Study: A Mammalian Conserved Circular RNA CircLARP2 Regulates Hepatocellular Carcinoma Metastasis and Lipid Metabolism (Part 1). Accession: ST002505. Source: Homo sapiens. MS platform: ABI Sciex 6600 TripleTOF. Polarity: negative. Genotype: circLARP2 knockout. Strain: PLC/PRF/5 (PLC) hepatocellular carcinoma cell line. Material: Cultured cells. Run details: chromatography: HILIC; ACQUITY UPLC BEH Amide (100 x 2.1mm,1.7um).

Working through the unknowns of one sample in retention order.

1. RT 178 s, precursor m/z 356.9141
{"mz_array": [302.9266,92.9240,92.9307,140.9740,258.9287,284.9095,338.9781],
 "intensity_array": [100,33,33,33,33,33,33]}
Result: Likely inorganic or metal-containing ion. The spectrum may be mixed.

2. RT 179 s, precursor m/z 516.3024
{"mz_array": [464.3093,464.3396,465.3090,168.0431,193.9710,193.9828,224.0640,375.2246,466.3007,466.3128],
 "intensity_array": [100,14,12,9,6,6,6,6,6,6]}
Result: Best ion formula, uncertain: C24H50ClNO6P-. What was isolated is the M+2 isotope of that ion.

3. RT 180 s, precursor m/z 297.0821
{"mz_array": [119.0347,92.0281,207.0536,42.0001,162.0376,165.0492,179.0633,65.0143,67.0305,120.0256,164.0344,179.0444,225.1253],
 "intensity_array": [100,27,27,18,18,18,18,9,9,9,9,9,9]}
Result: Tentatively Nebularine, OCC1OC(n2cnc3cncnc32)C(O)C1O or a related isomer (C10H12N4O4, [M+HCOO]-).
Candidates for C10H12N4O4 [M+HCOO]-, with the chance of each: Nebularine, OCC1OC(n2cnc3cncnc32)C(O)C1O (39%); other (61%)
